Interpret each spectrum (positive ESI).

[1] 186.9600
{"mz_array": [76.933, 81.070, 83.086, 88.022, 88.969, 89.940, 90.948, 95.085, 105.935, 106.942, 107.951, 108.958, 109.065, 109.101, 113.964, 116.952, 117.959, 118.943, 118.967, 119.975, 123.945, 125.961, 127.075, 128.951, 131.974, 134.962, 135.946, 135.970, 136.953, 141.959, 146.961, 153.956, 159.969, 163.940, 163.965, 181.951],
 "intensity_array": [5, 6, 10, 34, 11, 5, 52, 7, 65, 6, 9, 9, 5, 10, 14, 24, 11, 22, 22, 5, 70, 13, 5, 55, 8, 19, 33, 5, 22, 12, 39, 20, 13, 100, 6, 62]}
Reads as inorganic or metal-containing ion. Confidence 0.80. RT 844 s.

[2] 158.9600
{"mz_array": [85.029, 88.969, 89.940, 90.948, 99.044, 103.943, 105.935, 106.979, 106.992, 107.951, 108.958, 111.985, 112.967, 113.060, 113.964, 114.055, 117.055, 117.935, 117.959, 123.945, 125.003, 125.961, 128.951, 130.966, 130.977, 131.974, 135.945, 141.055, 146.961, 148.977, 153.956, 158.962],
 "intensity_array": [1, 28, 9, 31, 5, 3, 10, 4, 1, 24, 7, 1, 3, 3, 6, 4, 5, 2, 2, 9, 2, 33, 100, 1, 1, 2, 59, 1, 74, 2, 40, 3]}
Reads as inorganic or metal-containing ion. Confidence 0.80. RT 841 s.

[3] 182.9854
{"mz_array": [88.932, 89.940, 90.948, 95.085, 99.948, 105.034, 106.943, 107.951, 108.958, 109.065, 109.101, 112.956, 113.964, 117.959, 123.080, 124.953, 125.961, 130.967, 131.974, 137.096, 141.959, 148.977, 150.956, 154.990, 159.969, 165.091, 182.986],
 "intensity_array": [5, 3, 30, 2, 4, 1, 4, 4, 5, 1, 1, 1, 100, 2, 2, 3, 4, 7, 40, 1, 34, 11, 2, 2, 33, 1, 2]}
Reads as inorganic or metal-containing ion. Confidence 0.80. RT 841 s.

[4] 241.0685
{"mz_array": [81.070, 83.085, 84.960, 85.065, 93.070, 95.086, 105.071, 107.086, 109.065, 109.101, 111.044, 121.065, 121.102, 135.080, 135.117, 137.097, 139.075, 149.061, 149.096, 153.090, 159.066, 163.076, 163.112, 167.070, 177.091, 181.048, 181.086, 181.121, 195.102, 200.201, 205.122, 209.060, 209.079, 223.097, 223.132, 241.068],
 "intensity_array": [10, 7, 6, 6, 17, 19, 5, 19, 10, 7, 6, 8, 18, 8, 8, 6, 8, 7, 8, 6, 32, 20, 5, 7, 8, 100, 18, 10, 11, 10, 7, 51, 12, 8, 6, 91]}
[M+Na]+ of C9H14O6; a weak lead is triacetin, CC(=O)OCC(COC(C)=O)OC(C)=O or something close to it. Confidence 0.63. RT 854 s.
Peak formulas, by exact mass: 241.068 C9H14NaO6+ precursor | 181.048 C7H10NaO4+ (C2H4O2 lost) | 167.070 C9H11O3+ (H3NaO3 lost) | 159.066 C7H11O4+ (C2H3NaO2 lost) | 149.061 C9H9O2+ (H5NaO4 lost) | 139.075 C8H11O2+ (CH3NaO4 lost) | 121.065 C8H9O+ (CH5NaO5 lost) | 111.044 C6H7O2+ (C3H7NaO4 lost) | 109.065 C7H9O+ (C2H5NaO5 lost) | 105.071 C8H9+ (CH5NaO6 lost) | 95.086 C7H11+ (C2H3NaO6 lost) | 93.070 C7H9+ (C2H5NaO6 lost) | 85.065 C5H9O+ (C4H5NaO5 lost) | 83.085 C6H11+ (C3H3NaO6 lost) | 81.070 C6H9+ (C3H5NaO6 lost)

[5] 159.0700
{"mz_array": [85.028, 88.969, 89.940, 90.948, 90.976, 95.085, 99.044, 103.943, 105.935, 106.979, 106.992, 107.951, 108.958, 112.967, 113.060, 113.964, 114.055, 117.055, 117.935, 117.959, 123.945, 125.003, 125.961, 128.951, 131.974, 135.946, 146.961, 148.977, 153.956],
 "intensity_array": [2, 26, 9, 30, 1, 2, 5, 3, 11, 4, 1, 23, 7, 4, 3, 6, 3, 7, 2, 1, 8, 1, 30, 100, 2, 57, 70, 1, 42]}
Reads as inorganic or metal-containing ion. This scan alone may not settle the call. Confidence 0.78. RT 844 s.

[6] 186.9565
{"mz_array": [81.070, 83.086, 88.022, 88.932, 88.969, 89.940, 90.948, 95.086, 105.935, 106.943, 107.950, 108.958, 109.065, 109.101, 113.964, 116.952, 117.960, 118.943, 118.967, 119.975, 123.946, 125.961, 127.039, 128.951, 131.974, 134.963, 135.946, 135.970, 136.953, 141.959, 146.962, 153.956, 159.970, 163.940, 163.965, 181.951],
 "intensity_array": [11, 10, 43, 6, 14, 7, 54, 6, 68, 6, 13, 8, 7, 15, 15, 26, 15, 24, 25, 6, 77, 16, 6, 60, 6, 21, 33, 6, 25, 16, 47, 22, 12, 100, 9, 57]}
Reads as inorganic or metal-containing ion. Confidence 0.80. RT 849 s.

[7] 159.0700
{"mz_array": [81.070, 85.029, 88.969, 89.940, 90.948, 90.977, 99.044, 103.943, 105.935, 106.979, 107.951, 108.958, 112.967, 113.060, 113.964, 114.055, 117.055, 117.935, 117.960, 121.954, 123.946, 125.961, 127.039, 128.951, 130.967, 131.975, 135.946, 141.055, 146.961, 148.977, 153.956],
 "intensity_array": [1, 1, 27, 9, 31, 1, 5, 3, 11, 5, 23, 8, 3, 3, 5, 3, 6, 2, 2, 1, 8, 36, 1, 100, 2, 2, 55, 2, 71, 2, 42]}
Reads as inorganic or metal-containing ion. Confidence 0.80. RT 839 s.

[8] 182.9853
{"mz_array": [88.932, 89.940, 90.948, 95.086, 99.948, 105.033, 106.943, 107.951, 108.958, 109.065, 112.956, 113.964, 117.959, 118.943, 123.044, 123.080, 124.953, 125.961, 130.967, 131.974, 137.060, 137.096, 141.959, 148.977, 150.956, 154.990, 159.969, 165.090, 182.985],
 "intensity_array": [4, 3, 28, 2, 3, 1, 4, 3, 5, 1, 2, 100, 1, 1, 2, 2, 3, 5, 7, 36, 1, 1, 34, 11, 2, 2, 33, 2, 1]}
Reads as inorganic or metal-containing ion. Confidence 0.80. RT 846 s.

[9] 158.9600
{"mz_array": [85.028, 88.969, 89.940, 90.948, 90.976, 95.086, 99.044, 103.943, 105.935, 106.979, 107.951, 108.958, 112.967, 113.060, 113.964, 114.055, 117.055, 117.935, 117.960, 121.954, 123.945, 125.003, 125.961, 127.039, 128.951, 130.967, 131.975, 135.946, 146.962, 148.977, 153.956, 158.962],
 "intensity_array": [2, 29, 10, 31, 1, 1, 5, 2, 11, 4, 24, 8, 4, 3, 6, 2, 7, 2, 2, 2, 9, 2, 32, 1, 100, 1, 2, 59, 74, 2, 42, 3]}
Reads as inorganic or metal-containing ion. Confidence 0.80. RT 846 s.

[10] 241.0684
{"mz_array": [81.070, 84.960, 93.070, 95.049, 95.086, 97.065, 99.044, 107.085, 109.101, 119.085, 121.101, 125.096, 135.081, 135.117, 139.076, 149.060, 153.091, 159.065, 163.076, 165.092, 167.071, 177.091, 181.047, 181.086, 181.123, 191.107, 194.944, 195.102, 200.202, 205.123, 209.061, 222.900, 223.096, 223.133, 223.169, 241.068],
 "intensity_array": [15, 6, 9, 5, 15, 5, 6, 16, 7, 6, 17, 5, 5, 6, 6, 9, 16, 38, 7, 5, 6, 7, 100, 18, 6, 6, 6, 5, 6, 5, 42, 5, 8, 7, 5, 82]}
Tentatively triacetin, CC(=O)OCC(COC(C)=O)OC(C)=O (C9H14O6, [M+Na]+). Confidence 0.53. RT 849 s.
Structure candidates for C9H14O6 [M+Na]+, most likely first: 53% triacetin, CC(=O)OCC(COC(C)=O)OC(C)=O | 47% other
Peak formulas, by exact mass: 241.068 C9H14NaO6+ precursor | 181.047 C7H10NaO4+ (C2H4O2 lost) | 167.071 C9H11O3+ (H3NaO3 lost) | 159.065 C7H11O4+ (C2H3NaO2 lost) | 149.060 C9H9O2+ (H5NaO4 lost) | 139.076 C8H11O2+ (CH3NaO4 lost) | 99.044 C5H7O2+ (C4H7NaO4 lost) | 97.065 C6H9O+ (C3H5NaO5 lost) | 95.086 C7H11+ (C2H3NaO6 lost) | 95.049 C6H7O+ (C3H7NaO5 lost) | 93.070 C7H9+ (C2H5NaO6 lost) | 81.070 C6H9+ (C3H5NaO6 lost)

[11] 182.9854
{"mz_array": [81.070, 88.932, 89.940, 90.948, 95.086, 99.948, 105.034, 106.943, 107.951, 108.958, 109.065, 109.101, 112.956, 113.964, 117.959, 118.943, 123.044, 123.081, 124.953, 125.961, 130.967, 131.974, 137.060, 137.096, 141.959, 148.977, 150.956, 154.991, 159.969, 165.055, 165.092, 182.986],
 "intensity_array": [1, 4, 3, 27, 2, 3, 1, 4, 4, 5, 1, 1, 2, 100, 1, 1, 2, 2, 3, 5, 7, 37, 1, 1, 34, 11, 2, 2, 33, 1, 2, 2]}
Reads as inorganic or metal-containing ion. Confidence 0.80. RT 852 s.

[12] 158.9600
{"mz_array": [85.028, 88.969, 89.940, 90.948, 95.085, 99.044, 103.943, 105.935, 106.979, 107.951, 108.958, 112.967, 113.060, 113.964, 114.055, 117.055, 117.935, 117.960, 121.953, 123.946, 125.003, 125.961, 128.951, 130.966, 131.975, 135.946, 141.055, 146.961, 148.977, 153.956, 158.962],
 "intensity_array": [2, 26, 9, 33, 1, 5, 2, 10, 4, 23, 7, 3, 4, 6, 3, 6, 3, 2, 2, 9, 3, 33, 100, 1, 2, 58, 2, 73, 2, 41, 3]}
Reads as inorganic or metal-containing ion. Confidence 0.80. RT 852 s.

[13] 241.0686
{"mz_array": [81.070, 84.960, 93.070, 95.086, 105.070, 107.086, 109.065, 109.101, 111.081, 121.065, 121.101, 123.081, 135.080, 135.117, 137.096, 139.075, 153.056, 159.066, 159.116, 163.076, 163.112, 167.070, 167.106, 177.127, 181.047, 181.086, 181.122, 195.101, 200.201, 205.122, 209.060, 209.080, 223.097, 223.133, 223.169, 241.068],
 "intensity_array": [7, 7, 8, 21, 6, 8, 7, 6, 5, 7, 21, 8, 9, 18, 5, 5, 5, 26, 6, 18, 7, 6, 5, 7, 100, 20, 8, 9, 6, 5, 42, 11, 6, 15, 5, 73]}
Tentatively triacetin, CC(=O)OCC(COC(C)=O)OC(C)=O (C9H14O6, [M+Na]+). Confidence 0.53. RT 843 s.
Structure candidates for C9H14O6 [M+Na]+, most likely first: 53% triacetin, CC(=O)OCC(COC(C)=O)OC(C)=O | 47% other
Peak formulas, by exact mass: 241.068 C9H14NaO6+ precursor | 181.047 C7H10NaO4+ (C2H4O2 lost) | 167.070 C9H11O3+ (H3NaO3 lost) | 159.066 C7H11O4+ (C2H3NaO2 lost) | 153.056 C8H9O3+ (CH5NaO3 lost) | 139.075 C8H11O2+ (CH3NaO4 lost) | 123.081 C8H11O+ (CH3NaO5 lost) | 121.065 C8H9O+ (CH5NaO5 lost) | 111.081 C7H11O+ (C2H3NaO5 lost) | 109.065 C7H9O+ (C2H5NaO5 lost) | 105.070 C8H9+ (CH5NaO6 lost) | 95.086 C7H11+ (C2H3NaO6 lost) | 93.070 C7H9+ (C2H5NaO6 lost) | 81.070 C6H9+ (C3H5NaO6 lost)

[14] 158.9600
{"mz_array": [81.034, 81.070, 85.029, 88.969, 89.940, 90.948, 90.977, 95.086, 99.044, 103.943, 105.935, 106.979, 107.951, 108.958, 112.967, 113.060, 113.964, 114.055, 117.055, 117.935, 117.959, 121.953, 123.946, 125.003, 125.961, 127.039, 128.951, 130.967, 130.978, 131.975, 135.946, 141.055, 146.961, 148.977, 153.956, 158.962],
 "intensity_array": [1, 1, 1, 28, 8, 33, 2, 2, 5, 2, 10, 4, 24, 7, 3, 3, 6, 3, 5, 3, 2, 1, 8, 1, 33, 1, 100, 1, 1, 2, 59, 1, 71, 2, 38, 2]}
Reads as inorganic or metal-containing ion. Confidence 0.80. RT 836 s.

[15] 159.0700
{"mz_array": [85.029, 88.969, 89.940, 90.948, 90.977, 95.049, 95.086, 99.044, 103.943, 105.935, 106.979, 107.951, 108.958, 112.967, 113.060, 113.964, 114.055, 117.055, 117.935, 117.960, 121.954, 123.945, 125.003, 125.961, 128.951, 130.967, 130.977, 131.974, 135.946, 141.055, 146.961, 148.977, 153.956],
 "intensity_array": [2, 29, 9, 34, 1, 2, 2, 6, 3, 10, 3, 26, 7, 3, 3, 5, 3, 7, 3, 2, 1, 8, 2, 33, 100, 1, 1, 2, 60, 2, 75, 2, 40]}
Reads as inorganic or metal-containing ion. Confidence 0.80. RT 850 s.

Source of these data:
Source given for the study: environmental samples
Mass spectrometer: Q Exactive
Run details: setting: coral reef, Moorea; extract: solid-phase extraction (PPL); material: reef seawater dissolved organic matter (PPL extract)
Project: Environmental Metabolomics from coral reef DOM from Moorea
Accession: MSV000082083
